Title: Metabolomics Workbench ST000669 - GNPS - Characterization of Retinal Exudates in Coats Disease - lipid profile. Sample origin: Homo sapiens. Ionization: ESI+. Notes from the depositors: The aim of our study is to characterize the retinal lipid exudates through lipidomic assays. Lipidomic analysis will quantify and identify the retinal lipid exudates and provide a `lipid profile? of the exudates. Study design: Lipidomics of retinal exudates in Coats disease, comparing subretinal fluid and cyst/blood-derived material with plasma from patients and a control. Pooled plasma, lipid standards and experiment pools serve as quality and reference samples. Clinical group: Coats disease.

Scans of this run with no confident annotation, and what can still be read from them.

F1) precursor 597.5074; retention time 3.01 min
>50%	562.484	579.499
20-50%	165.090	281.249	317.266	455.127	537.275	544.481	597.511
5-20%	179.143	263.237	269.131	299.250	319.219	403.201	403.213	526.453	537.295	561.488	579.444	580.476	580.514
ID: Precursor loses H2O to 579.499. Best ion formula, uncertain: C36H69O6+.

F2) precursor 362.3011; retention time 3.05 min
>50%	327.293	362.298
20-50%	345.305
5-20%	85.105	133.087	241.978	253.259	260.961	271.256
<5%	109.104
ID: Ranked ion formulas (unconfirmed): C23H40NO2+ (46% of fragment height).

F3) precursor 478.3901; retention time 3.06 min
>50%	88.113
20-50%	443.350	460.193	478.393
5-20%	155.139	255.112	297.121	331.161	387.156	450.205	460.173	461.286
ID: The ion is C29H52NO4+. A better scan would help confirm this.

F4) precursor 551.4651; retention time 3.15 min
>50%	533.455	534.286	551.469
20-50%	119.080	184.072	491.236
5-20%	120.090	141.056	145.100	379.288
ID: Precursor loses H2O to 533.455. Low-mass fragments fit 119.080 C4H11N2O2+.

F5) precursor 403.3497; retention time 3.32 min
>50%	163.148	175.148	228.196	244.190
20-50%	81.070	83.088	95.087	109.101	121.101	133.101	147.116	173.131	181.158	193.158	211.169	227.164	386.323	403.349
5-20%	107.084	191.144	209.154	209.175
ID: Precursor loses NH3 to 386.323. Low-mass fragments fit 133.101 C10H13+, 95.087 C7H11+, 81.070 C6H9+. Ranked ion formulas (unconfirmed): C22H47N2O4+ (78% of fragment height).

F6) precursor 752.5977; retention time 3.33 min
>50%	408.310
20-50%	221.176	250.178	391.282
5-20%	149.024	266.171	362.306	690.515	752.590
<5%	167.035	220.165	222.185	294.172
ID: Ranked ion formulas (unconfirmed): C44H82NO8+ (82% of fragment height).

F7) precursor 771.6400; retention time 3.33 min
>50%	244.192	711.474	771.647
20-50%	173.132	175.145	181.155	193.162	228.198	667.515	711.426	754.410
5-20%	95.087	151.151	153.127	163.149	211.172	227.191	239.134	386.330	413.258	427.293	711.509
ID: Low-mass fragments fit 163.149 C12H19+, 95.087 C7H11+.

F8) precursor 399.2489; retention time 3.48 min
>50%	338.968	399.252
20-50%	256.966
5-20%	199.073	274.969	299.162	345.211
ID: Best ion formula, uncertain: C18H40O7P+.

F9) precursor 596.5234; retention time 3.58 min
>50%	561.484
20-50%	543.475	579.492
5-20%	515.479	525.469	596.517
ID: Best ion formula, uncertain: C36H70NO5+.

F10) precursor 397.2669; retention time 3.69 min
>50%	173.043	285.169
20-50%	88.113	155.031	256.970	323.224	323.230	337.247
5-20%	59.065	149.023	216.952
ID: Precursor loses C2H4O2 to 337.247. Low-mass fragments fit 88.113 C5H14N+.

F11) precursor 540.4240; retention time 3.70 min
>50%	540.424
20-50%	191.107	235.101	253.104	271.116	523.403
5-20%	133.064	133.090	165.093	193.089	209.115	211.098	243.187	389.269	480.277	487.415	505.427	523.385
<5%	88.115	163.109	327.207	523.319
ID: Precursor loses NH3 to 523.403. Best ion formula, uncertain: C31H58NO6+.

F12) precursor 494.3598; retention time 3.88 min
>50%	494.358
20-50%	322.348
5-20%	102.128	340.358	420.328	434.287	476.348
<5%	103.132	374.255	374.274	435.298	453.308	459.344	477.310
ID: Likely the lipid LPE O-20:1 (C25H52NO6P, [M+H]+).

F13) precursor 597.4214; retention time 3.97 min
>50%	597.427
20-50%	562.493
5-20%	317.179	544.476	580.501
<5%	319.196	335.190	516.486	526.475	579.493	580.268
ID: The ion is C36H62KO4+. Another ion of the same compound would help confirm this.

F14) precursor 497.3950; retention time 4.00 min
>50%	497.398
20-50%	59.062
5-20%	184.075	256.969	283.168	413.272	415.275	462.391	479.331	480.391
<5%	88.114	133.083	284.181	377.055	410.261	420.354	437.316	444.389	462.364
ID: Best ion formula, uncertain: C28H53N2O5+. Another ion of the same compound would help confirm this.

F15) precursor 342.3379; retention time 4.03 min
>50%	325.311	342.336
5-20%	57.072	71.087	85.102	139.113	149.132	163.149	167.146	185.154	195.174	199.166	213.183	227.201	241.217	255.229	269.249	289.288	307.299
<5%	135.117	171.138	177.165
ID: Low-mass fragments fit 85.102 C6H13+, 71.087 C5H11+. Ranked ion formulas (unconfirmed): C21H44NO2+ (74% of fragment height). Top candidate: [M+H]+ of C21H43NO2.

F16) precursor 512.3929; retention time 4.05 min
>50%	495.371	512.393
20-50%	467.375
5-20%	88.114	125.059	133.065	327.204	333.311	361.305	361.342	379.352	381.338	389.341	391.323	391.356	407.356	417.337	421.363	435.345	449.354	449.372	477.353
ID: Precursor loses NH3 to 495.371, CH3NO to 467.375. Low-mass fragments fit 88.114 C5H14N+.

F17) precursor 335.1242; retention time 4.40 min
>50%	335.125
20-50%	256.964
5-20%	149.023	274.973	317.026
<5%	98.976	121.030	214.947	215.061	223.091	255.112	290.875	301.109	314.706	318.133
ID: Best ion formula, uncertain: C19H20NaO4+. Another ion of the same compound would help confirm this.

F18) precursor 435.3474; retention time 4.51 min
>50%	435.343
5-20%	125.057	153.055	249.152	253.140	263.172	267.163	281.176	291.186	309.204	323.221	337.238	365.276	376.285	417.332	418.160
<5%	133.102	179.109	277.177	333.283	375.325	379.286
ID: Precursor loses C4H8 to 379.286. Low-mass fragments fit 133.102 C10H13+.

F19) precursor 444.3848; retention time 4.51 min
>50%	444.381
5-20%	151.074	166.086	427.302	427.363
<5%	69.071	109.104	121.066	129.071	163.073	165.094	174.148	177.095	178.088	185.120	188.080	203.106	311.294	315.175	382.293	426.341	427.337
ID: Precursor loses NH3 to 427.363. Low-mass fragments fit 129.071 C10H9+, 69.071 C5H9+.

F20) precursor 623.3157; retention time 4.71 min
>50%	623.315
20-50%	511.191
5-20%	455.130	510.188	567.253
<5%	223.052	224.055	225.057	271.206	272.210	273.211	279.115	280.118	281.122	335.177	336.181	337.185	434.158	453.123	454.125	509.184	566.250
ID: Precursor loses C4H8 to 567.253. Best ion formula, uncertain: C33H51O7P2+. What was isolated is the M+2 isotope of that ion.

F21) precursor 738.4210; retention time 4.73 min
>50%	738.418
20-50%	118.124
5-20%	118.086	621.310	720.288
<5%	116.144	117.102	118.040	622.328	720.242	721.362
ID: Low-mass fragments fit 118.124 C6H16NO+, 118.086 C5H12NO2+, 117.102 C5H13N2O+, 116.144 C7H18N+.

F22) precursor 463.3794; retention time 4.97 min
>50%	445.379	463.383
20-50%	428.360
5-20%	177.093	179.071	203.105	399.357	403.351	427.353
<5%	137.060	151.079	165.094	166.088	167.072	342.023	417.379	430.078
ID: Best ion formula, uncertain: C29H51O4+. The call may need more than this one scan. Some main peaks are unassigned, so the spectrum may be mixed.
